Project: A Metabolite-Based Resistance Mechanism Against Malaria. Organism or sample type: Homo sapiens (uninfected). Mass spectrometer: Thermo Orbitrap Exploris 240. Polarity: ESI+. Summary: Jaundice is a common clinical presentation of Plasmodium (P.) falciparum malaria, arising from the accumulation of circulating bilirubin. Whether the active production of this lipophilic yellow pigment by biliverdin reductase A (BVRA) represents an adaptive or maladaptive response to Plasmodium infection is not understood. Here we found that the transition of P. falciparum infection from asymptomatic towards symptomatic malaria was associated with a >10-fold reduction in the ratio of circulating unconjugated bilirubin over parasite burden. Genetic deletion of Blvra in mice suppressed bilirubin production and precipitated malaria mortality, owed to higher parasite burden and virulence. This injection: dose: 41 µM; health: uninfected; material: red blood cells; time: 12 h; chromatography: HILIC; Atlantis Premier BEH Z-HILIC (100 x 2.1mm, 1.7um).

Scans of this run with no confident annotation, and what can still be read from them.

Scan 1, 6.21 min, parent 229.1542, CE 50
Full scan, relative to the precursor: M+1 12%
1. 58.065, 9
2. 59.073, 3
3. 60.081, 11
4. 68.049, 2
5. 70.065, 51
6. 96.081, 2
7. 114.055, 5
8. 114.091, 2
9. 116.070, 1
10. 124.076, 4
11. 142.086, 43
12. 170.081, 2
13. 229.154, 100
Tentatively Tmap, CC(C(=O)N1CCCC1C(=O)[O-])[N+](C)(C)C (C11H21N2O3, [M]+).
Possible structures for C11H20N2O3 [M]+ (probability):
- Tmap, CC(C(=O)N1CCCC1C(=O)[O-])[N+](C)(C)C (0.70)
- something else (0.30)
Peak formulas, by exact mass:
- 58.065: C3H8N+
- 60.081: C3H10N+
- 70.065: C4H8N+
- 114.055: C5H8NO2+
- 124.076: C7H10NO+
- 142.086: C7H12NO2+ (loss of C4H9NO)
- 229.154: C11H21N2O3+ (precursor)

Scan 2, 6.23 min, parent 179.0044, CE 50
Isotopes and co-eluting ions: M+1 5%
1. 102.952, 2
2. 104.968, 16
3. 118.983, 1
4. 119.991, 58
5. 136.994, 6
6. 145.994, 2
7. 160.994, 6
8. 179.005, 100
Likely inorganic or metal-containing ion. This scan alone may not settle the call.

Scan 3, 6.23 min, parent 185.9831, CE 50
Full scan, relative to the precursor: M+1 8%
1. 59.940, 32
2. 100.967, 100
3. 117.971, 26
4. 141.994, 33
Likely inorganic or metal-containing ion.

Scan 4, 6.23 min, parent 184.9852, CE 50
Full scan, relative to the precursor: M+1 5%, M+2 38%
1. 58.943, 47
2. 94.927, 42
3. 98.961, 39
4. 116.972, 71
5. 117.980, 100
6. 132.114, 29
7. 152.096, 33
Likely inorganic or metal-containing ion.

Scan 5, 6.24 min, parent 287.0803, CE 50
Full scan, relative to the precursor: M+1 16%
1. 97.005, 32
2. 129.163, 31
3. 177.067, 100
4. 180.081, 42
Tentatively CCC1(COP(C)(=O)OC)COP(C)(=O)OC1 (C9H20O6P2, [M+H]+).
Possible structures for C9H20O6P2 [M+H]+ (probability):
- CCC1(COP(C)(=O)OC)COP(C)(=O)OC1 (0.53)
- something else (0.47)
Peak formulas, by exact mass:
- 97.005: CH6O3P+
- 129.163: C9H21+
- 177.067: C7H14O3P+

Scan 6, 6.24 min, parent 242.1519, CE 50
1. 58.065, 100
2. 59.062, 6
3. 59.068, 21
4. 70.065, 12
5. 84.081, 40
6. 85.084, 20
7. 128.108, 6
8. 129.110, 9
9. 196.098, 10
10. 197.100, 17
Small ions: 84.081 C5H10N+, 70.065 C4H8N+, 58.065 C3H8N+. Possible markers: 84.081 (lysine or pipecolate immonium). The spectrum may be mixed.

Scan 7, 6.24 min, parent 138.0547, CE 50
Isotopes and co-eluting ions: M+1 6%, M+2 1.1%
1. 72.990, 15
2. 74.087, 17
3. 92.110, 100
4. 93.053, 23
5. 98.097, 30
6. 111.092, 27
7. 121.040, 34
Composition C7H8NO2+; not identified further. This scan alone may not settle the call. Some main peaks are unassigned, so the spectrum may be mixed.

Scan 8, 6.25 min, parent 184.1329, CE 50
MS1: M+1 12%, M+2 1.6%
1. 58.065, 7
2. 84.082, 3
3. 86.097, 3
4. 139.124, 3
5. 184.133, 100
Likely formula C10H17NO2 ([M+H]+, ion C10H18NO2+).
Peak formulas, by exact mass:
- 58.065: C3H8N+
- 86.097: C5H12N+ (loss of C5H6O2)
- 184.133: C10H18NO2+ (precursor)

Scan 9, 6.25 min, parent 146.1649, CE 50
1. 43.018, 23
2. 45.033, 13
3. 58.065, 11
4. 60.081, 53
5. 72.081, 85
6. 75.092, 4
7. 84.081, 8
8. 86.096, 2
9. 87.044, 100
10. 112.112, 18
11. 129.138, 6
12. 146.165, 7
Composition C7H20N3+; not identified further. The spectrum may be mixed.

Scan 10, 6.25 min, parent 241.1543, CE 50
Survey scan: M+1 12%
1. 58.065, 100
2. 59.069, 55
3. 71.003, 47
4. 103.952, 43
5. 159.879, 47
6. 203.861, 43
Tentative composition C12H21N2O3+. Some main peaks are unassigned, so the spectrum may be mixed.

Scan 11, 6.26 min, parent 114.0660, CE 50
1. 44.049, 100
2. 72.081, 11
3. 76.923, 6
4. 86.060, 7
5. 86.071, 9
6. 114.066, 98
Likely Creatinine, CN1CC(=O)NC1=N (C4H7N3O, [M+H]+). Likely class: Carboxylic acids and derivatives.
Possible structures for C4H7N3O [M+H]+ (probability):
- Creatinine, CN1CC(=O)NC1=N (0.87)
- something else (0.13)
Peak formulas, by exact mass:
- 44.049: C2H6N+ (loss of C2H2N2O)
- 86.071: C3H8N3+ (loss of CO)
- 114.066: C4H8N3O+ (precursor)

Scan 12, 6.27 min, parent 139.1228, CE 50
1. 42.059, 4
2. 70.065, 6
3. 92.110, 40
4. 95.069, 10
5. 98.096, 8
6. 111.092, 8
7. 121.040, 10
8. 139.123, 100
Composition C8H15N2+; not identified further. The spectrum may be mixed.

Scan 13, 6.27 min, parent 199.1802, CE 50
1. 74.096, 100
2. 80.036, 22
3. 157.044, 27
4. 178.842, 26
Likely formula C11H22N2O ([M+H]+, ion C11H23N2O+).
Possible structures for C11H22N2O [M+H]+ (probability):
- 1-butyl-3-cyclohexylurea, CCCCNC(=O)NC1CCCCC1 (0.15)
- something else (0.85)
Peak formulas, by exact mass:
- 74.096: C4H12N+

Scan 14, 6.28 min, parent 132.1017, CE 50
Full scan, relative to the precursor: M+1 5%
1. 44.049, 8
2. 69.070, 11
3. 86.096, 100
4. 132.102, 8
[M+H]+ of C6H13NO2; probably Leucine, CC(C)CC(N)C(=O)O or a near isomer.
Possible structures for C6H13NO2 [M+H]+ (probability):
- Leucine, CC(C)CC(N)C(=O)O (0.82)
- something else (0.18)
Peak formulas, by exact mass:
- 44.049: C2H6N+ (loss of C4H8O2)
- 69.070: C5H9+ (loss of CH5NO2)
- 86.096: C5H12N+ (loss of CH2O2)
- 132.102: C6H14NO2+ (precursor)

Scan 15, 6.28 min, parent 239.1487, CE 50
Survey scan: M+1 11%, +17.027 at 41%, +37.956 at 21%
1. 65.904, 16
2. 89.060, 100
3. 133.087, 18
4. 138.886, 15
Tentatively pentaethylene glycol, OCCOCCOCCOCCOCCO (C10H22O6, [M+H]+).
Possible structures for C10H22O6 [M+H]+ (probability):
- pentaethylene glycol, OCCOCCOCCOCCOCCO (0.59)
- something else (0.41)
Peak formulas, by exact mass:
- 89.060: C4H9O2+
- 133.087: C6H13O3+

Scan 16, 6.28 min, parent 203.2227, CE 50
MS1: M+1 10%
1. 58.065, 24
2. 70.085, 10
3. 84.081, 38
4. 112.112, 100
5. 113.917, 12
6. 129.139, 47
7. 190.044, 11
Spermine, NCCCNCCCCNCCCN; C10H26N4, [M+H]+. No standard was run. Some main peaks are unassigned, so the spectrum may be mixed.

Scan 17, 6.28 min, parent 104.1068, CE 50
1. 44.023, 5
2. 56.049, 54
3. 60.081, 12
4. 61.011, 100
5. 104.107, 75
Composition C5H14NO+; not identified further. The spectrum may be mixed.

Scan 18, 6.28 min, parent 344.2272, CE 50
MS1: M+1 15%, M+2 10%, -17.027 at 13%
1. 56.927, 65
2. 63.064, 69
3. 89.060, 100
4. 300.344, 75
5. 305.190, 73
Tentatively heptaethylene glycol, OCCOCCOCCOCCOCCOCCOCCO (C14H30O8, [M+NH4]+). Some main peaks are unassigned, so the spectrum may be mixed.

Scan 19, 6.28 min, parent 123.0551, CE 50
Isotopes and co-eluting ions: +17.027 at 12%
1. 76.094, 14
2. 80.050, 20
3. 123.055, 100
Likely formula C6H6N2O ([M+H]+, ion C6H7N2O+). This scan alone may not settle the call.
Possible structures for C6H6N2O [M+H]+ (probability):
- Nicotinamide, NC(=O)c1cccnc1 (0.39)
- Isonicotinamide, NC(=O)c1ccncc1 (0.09)
- 4H-pyrrolo[1,2-e][1,2,5]oxadiazine, C1=NOc2cccn2C1 (0.07)
- something else (0.45)
Peak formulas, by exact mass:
- 80.050: C5H6N+ (loss of HNCO)
- 123.055: C6H7N2O+ (precursor)

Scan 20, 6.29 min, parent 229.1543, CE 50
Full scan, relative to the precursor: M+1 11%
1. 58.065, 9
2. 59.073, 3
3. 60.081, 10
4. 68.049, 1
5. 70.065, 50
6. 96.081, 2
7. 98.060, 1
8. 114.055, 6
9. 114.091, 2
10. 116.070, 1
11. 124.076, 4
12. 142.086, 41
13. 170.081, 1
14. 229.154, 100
Tentatively Tmap, CC(C(=O)N1CCCC1C(=O)[O-])[N+](C)(C)C (C11H21N2O3, [M]+).
Possible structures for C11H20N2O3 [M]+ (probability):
- Tmap, CC(C(=O)N1CCCC1C(=O)[O-])[N+](C)(C)C (0.70)
- something else (0.30)
Peak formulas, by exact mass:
- 58.065: C3H8N+
- 60.081: C3H10N+
- 70.065: C4H8N+
- 96.081: C6H10N+
- 114.055: C5H8NO2+
- 124.076: C7H10NO+
- 142.086: C7H12NO2+ (loss of C4H9NO)
- 229.154: C11H21N2O3+ (precursor)

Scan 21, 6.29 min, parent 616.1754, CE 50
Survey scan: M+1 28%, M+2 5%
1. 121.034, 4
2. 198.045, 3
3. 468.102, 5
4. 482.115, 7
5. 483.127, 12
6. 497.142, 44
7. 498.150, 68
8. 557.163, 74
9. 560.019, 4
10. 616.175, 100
Formula candidates: C24H36NNaO14P+ (score 0.36, explains 89%); C19H40NO17P2+ (score 0.34, explains 89%).

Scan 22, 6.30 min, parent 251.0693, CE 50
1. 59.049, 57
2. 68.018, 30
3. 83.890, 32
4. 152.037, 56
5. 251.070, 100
Tentative composition C8H15N2O5S+.
Peak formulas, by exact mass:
- 59.049: C3H7O+
- 152.037: C4H10NO3S+ (loss of C4H5NO2)
- 251.070: C8H15N2O5S+ (precursor)

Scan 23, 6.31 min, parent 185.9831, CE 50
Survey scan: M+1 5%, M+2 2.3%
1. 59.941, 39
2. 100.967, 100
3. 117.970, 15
Likely inorganic or metal-containing ion.

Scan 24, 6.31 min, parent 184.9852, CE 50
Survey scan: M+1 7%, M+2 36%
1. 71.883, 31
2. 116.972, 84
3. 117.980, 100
Likely inorganic or metal-containing ion. This scan alone may not settle the call.

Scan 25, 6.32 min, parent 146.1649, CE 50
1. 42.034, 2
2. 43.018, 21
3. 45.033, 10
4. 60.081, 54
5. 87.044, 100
Composition C7H20N3+; not identified further. The spectrum may be mixed.

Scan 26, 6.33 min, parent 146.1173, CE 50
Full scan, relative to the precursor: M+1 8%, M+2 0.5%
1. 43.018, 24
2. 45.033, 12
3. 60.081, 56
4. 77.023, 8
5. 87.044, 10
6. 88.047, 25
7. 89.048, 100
Likely formula C7H16NO2 ([M]+, ion C7H16NO2+).
Possible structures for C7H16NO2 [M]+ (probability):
- 1-acetyloxyethyl(trimethyl)azanium, CC(=O)OC(C)[N+](C)(C)C (0.13)
- Acetylcholine, CC(=O)OCC[N+](C)(C)C (0.09)
- 1-carboxypropan-2-yl(trimethyl)azanium, CC(CC(=O)O)[N+](C)(C)C (0.07)
- Deoxycarnitine, C[N+](C)(C)CCCC(=O)O (0.06)
- (2-hydroxy-3-oxobutyl)-trimethylazanium, CC(=O)C(O)C[N+](C)(C)C (0.04)
- something else (0.61)
Peak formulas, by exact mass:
- 43.018: C2H3O+
- 45.033: C2H5O+
- 60.081: C3H10N+ (loss of C4H6O2)
- 87.044: C4H7O2+ (loss of C3H9N)

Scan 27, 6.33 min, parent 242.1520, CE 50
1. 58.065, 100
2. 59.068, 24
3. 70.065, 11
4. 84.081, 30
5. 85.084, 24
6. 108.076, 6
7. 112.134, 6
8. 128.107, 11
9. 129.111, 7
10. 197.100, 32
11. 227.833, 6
Small ions: 128.107 C7H14NO+, 84.081 C5H10N+, 70.065 C4H8N+, 58.065 C3H8N+. Possible markers: 84.081 (lysine or pipecolate immonium). The spectrum may be mixed.

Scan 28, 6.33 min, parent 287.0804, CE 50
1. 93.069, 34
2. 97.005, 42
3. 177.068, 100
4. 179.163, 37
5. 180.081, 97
Tentatively CCC1(COP(C)(=O)OC)COP(C)(=O)OC1 (C9H20O6P2, [M+H]+). This scan alone may not settle the call.
Possible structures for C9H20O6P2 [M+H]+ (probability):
- CCC1(COP(C)(=O)OC)COP(C)(=O)OC1 (0.51)
- something else (0.49)
Peak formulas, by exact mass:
- 93.069: C7H9+
- 97.005: CH6O3P+
- 177.068: C7H14O3P+

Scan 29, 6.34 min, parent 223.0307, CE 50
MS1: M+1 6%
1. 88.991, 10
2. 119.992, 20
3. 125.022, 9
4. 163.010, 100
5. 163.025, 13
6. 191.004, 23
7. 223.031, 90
Mass differences fit CH4O to 191.004, C2H4O2 to 163.010.
